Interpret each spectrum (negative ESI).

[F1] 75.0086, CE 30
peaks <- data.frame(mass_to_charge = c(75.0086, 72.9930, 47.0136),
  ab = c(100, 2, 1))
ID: The ion is C2H3O3-. A better scan would help confirm this. Eluted at 5.6 min.

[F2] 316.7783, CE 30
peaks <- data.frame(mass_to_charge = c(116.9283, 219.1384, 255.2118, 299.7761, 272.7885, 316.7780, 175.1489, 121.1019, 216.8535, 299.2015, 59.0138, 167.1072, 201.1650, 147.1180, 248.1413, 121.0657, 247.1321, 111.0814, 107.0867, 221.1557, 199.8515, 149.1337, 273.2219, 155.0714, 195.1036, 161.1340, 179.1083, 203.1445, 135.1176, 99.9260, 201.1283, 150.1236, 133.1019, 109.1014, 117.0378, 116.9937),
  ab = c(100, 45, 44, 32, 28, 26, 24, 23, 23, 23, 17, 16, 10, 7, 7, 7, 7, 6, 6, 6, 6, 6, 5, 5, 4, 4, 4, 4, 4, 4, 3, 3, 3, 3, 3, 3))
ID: Likely inorganic or metal-containing ion. A better scan would help confirm this. The spectrum may be mixed. Eluted at 5.6 min.

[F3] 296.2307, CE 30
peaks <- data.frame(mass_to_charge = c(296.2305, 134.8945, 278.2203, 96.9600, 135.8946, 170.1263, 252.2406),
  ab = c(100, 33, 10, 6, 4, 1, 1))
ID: The ion is C18H31O3-. What was isolated is the M+1 isotope of that ion. The spectrum may be mixed. Eluted at 5.6 min.

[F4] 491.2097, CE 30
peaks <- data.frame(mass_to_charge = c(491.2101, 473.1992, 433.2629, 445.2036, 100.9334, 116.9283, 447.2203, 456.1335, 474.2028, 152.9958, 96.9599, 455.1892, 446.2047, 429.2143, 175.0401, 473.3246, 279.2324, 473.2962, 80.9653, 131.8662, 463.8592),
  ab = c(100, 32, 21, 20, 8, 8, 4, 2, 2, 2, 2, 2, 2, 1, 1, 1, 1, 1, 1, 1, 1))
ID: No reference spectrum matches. Formula: undetermined. Losses from the precursor: H2O to 473.1992, CO2 to 447.2203, CH2O2 to 445.2036. Eluted at 5.5 min.

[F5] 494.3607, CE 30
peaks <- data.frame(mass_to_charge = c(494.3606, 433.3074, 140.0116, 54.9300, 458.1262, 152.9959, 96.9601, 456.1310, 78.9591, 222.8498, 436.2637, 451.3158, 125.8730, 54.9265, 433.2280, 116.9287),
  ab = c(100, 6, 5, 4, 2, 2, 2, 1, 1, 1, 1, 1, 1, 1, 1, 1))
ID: Probably LPE O-20:0, C25H54NO6P, as [M-H]-. Eluted at 5.5 min.
Annotated peaks: 78.9591 O3P-; 140.0116 C2H7NO4P-; 152.9959 C3H6O5P-; 433.3074 C23H46O5P- loss of C2H7NO; 494.3606 C25H53NO6P- (precursor)

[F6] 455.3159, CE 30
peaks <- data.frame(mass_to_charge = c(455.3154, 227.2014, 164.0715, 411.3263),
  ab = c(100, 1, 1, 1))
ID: Tentative composition C29H43O4-. Eluted at 5.6 min.
Annotated peaks: 227.2014 C14H27O2-; 411.3263 C28H43O2- loss of CO2; 455.3154 C29H43O4- (precursor)
Ranked candidates for C29H44O4 [M-H]-: CC12CCC(C(=O)O)CC1C1=CC(=O)C3C4(C)CCC(O)C(C)(C)C4CCC3(C)C1(C)CC2: 0.37; something else: 0.63

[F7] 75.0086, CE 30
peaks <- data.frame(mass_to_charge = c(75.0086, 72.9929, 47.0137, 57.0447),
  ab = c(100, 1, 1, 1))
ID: Likely formula C2H4O3 ([M-H]-, ion C2H3O3-). Eluted at 5.5 min.

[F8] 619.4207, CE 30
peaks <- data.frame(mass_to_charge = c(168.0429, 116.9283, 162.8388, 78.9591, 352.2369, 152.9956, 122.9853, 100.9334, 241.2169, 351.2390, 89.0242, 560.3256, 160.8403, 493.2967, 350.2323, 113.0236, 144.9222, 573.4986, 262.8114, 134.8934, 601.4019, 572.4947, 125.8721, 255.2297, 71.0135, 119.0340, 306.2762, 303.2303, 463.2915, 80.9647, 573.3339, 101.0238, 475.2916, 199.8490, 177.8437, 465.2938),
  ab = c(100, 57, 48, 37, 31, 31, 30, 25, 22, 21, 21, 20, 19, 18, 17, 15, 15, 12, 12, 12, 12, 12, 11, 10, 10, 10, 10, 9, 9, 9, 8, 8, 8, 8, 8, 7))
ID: Tentative composition C36H59O8-. Eluted at 5.6 min.

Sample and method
Sample origin: Mus musculus
Mass spectrometer: Thermo Orbitrap Exploris 120
Preparation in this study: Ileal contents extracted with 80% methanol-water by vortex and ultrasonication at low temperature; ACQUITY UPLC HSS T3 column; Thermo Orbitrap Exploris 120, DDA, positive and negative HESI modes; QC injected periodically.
Sample metadata: dose: 24 mg/kg; treatment: sodium fluoride (gavage); extract: 80% methanol-water; strain: C57BL/6J; time: 8 weeks; material: ileal contents
Project: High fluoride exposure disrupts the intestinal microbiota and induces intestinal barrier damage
